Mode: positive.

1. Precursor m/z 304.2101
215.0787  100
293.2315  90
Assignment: Composition C15H30NO5+; not identified further. This ion alone may not settle the call. Observed at 6.7 min.

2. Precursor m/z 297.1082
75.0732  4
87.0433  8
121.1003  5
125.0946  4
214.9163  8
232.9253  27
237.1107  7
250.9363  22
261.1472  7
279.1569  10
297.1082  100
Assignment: Composition C13H22KO5+; not identified further. This ion alone may not settle the call. Observed at 6.7 min.

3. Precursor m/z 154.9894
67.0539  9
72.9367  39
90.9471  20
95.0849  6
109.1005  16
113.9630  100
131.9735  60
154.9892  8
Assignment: Reads as inorganic or metal-containing ion. (p = 0.80). Observed at 6.7 min.

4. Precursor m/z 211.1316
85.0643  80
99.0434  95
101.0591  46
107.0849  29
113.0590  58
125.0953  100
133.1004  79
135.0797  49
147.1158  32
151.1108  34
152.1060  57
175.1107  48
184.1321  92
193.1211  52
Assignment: Mass differences fit H2O to 193.1211, 2 H2O to 175.1107, C2H4O2 to 151.1108, CH2O2 + H2O to 147.1158. By mass alone: 152.1060 C9H14NO+, 151.1108 C10H15O+, 147.1158 C11H15+, 135.0797 C9H11O+, 133.1004 C10H13+, 125.0953 C8H13O+, 113.0590 C6H9O2+, 107.0849 C8H11+, 101.0591 C5H9O2+, 99.0434 C5H7O2+, 85.0643 C5H9O+. Observed at 6.7 min.

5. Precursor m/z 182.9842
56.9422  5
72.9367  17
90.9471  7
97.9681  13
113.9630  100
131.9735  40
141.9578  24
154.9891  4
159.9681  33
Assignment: Reads as inorganic or metal-containing ion. (p = 0.80). Observed at 6.7 min.

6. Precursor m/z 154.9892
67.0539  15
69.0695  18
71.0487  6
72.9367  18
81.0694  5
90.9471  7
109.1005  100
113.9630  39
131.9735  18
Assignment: Reads as iron adduct ion (FeC4H7N2O+). A better scan would help confirm this. (p = 0.93). Observed at 6.8 min.

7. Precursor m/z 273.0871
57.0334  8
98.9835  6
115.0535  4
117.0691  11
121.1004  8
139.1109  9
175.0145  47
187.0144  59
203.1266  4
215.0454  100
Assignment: Ion formula probably C12H18O5P+. (p = 0.78). Observed at 6.8 min.
Annotated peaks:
215.0454: C9H12O4P+ (loss of C3H6O)
187.0144: C7H8O4P+ (loss of C5H10O)
175.0145: C6H8O4P+ (loss of C6H10O)
139.1109: C9H15O+ (loss of C3H3O4P)
121.1004: C9H13+ (loss of C3H5O5P)
117.0691: C9H9+ (loss of C3H9O5P)
115.0535: C9H7+ (loss of C3H11O5P)
98.9835: H4O4P+ (loss of C12H14O)
57.0334: C3H5O+

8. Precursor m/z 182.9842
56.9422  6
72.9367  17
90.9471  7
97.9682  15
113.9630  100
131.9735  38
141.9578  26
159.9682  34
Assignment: Reads as inorganic or metal-containing ion. (p = 0.80). Observed at 6.8 min.

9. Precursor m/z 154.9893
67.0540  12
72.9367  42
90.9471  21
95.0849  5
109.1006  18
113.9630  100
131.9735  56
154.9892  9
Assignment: Reads as inorganic or metal-containing ion. (p = 0.80). Observed at 6.9 min.

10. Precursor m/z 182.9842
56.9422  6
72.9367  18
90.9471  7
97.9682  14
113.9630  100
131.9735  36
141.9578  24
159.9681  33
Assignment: Reads as inorganic or metal-containing ion. (p = 0.80). Observed at 6.9 min.

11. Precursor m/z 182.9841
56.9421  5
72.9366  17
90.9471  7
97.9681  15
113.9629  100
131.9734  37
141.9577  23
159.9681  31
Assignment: Reads as inorganic or metal-containing ion. (p = 0.80). Observed at 7.0 min.

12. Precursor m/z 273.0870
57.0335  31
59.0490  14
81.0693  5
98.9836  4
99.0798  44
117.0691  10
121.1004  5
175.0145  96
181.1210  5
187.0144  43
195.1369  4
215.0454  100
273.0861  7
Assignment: Ion formula probably C14H18KO3+. This ion alone may not settle the call. (p = 0.53). Observed at 7.0 min.
Annotated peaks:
273.0861: C14H18KO3+ precursor
215.0454: C11H12KO2+ (loss of C3H6O)
187.0144: C9H8KO2+ (loss of C5H10O)
181.1210: C11H17O2+ (loss of C3HKO)
175.0145: C8H8KO2+ (loss of C6H10O)
121.1004: C9H13+ (loss of C5H5KO3)
117.0691: C9H9+ (loss of C5H9KO3)
99.0798: C6H11O+ (loss of C8H7KO2)
98.9836: C2H4KO2+ (loss of C12H14O)
81.0693: C6H9+ (loss of C8H9KO3)
59.0490: C3H7O+
57.0335: C3H5O+

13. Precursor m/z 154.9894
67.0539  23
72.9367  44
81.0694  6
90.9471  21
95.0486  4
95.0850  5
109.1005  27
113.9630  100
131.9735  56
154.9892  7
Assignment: Reads as iron adduct ion (FeC4H7N2O+). (p = 0.95). Observed at 7.1 min.

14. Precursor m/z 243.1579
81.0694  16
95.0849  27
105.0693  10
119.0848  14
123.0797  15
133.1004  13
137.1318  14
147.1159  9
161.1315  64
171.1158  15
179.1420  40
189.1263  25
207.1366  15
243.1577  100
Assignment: Likely formula C13H22O4 ([M+H]+, ion C13H23O4+). Likely class: Fatty Acyls. (p = 0.97). Observed at 7.1 min.
Annotated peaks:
243.1577: C13H23O4+ precursor
207.1366: C13H19O2+ (loss of 2 H2O)
189.1263: C13H17O+ (loss of 3 H2O)
179.1420: C12H19O+ (loss of CH2O2 + H2O)
171.1158: C13H15+ (loss of H8O4)
161.1315: C12H17+ (loss of CH6O4)
147.1159: C11H15+ (loss of C2H8O4)
137.1318: C10H17+ (loss of C3H6O4)
133.1004: C10H13+ (loss of C3H10O4)
123.0797: C8H11O+ (loss of C5H12O3)
119.0848: C9H11+ (loss of C4H12O4)
105.0693: C8H9+ (loss of C5H14O4)
95.0849: C7H11+ (loss of C6H12O4)
81.0694: C6H9+ (loss of C7H14O4)

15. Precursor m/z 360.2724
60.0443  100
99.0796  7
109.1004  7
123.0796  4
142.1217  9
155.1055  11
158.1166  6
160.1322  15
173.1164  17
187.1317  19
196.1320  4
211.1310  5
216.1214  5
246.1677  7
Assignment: Likely formula C19H37NO5 ([M+H]+, ion C19H38NO5+). (p = 0.84). Observed at 7.2 min.
Annotated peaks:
246.1677: C12H24NO4+ (loss of C7H14O)
216.1214: C10H18NO4+ (loss of C9H20O)
196.1320: C11H18NO2+ (loss of C8H20O3)
187.1317: C10H19O3+ (loss of C9H19NO2)
173.1164: C9H17O3+ (loss of C10H21NO2)
160.1322: C8H18NO2+
158.1166: C8H16NO2+
155.1055: C9H15O2+
142.1217: C8H16NO+
123.0796: C8H11O+
109.1004: C8H13+
99.0796: C6H11O+
60.0443: C2H6NO+

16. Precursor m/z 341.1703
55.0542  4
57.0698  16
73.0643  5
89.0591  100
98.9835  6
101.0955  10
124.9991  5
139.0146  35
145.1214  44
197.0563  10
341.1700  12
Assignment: Ion formula probably C14H30O7P+. (p = 0.75). Observed at 7.2 min.
Annotated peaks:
341.1700: C14H30O7P+ precursor
197.0563: C6H14O5P+ (loss of C8H16O2)
145.1214: C8H17O2+ (loss of C6H13O5P)
139.0146: C3H8O4P+
124.9991: C2H6O4P+
101.0955: C6H13O+
98.9835: H4O4P+
89.0591: C4H9O2+
73.0643: C4H9O+
57.0698: C4H9+
55.0542: C4H7+

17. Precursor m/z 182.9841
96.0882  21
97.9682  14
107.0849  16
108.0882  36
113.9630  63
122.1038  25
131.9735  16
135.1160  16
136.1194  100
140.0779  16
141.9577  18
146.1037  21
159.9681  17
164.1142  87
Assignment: Reads as inorganic or metal-containing ion. A better scan would help confirm this. (p = 0.78). Observed at 7.2 min.

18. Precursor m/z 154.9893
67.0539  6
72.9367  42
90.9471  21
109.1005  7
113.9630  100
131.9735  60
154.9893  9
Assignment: Reads as inorganic or metal-containing ion. (p = 0.80). Observed at 7.3 min.

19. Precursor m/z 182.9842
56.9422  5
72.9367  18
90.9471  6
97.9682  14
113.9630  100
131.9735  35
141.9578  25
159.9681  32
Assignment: Reads as inorganic or metal-containing ion. (p = 0.80). Observed at 7.3 min.

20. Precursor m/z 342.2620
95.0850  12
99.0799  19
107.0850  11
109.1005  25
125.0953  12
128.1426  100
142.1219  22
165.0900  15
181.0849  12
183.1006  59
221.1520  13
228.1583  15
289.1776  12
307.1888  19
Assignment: Ion formula probably C19H36NO4+. A better scan would help confirm this. (p = 0.75). Observed at 7.3 min.
Annotated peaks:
228.1583: C12H22NO3+ (loss of C7H14O)
183.1006: C10H15O3+ (loss of C9H21NO)
181.0849: C10H13O3+ (loss of C9H23NO)
165.0900: C10H13O2+ (loss of C9H23NO2)
142.1219: C8H16NO+
128.1426: C8H18N+
125.0953: C8H13O+
109.1005: C8H13+
107.0850: C8H11+
99.0799: C6H11O+
95.0850: C7H11+

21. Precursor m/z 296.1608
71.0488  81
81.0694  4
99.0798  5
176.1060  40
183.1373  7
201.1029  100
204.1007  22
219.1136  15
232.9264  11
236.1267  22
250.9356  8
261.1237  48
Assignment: Ion formula probably C13H27ClNO4+. This ion alone may not settle the call. (p = 0.63). Observed at 7.4 min.
Annotated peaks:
261.1237: C13H22ClO3+ (loss of H2O + NH3)
219.1136: C11H20ClO2+ (loss of C2H7NO2)
201.1029: C11H18ClO+ (loss of C2H9NO3)
183.1373: C11H19O2+ (loss of C2H8ClNO2)
99.0798: C6H11O+ (loss of C7H16ClNO3)
81.0694: C6H9+
71.0488: C4H7O+

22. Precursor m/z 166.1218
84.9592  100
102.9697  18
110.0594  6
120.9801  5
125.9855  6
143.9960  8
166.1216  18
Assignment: Ion formula probably C10H16NO+. The call may need more than this one scan. Much of the strong signal is not assigned to this ion. Observed at 7.4 min.

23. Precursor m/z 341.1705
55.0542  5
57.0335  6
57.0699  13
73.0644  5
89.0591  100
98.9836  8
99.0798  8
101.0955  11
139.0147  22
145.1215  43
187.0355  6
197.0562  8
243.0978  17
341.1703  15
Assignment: Ion formula probably C14H30O7P+. (p = 0.75). Observed at 7.4 min.
Annotated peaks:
341.1703: C14H30O7P+ precursor
243.0978: C8H20O6P+ (loss of C6H10O)
197.0562: C6H14O5P+ (loss of C8H16O2)
187.0355: C4H12O6P+ (loss of C10H18O)
145.1215: C8H17O2+ (loss of C6H13O5P)
139.0147: C3H8O4P+
101.0955: C6H13O+
99.0798: C6H11O+
98.9836: H4O4P+
89.0591: C4H9O2+
73.0644: C4H9O+
57.0699: C4H9+
57.0335: C3H5O+
55.0542: C4H7+

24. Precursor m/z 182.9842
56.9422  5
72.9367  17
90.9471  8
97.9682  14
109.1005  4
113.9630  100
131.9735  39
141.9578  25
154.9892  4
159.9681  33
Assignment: Reads as inorganic or metal-containing ion. (p = 0.80). Observed at 7.4 min.

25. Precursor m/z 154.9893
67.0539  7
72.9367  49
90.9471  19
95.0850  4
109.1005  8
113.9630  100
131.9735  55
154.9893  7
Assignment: Reads as inorganic or metal-containing ion. (p = 0.80). Observed at 7.4 min.

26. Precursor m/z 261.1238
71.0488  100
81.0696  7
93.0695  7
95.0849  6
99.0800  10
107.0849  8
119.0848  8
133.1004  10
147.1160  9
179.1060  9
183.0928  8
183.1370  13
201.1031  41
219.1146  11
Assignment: Mass differences fit C2H2O to 219.1146, C2H4O2 to 201.1031. By mass alone: 147.1160 C11H15+, 133.1004 C10H13+, 119.0848 C9H11+, 107.0849 C8H11+, 99.0800 C6H11O+, 95.0849 C7H11+, 93.0695 C7H9+, 81.0696 C6H9+, 71.0488 C4H7O+. Ranked ion formulas (unconfirmed): C12H22O4P+ (score 0.17, explains 87%); C14H22KO2+ (score 0.08, explains 84%). Observed at 7.5 min.

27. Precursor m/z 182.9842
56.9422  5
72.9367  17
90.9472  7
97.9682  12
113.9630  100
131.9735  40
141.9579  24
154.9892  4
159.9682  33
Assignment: Reads as inorganic or metal-containing ion. (p = 0.80). Observed at 7.5 min.

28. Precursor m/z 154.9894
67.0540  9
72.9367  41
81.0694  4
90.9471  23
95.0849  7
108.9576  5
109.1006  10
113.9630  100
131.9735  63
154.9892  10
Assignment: Reads as inorganic or metal-containing ion. (p = 0.80). Observed at 7.5 min.

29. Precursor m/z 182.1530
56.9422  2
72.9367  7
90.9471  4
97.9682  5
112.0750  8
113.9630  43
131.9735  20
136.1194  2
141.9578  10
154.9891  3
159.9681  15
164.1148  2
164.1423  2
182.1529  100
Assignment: Ion formula probably C11H20NO+. This ion alone may not settle the call. Observed at 7.6 min.

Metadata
Listed for the study as a whole: environmental samples, Synechococcus
Instrument: Q Exactive Plus
Preparation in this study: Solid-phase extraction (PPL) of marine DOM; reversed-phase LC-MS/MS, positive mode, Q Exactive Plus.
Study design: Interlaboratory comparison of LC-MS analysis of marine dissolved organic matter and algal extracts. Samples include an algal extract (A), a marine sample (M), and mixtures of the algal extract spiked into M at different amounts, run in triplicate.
Material: algal extract
Method: positive mode MS2, Q Exactive Plus
Data set: DOM Inter-Laboratory-LCMS-2021-Lab030
Tags: DOM, Interlab study
Accession: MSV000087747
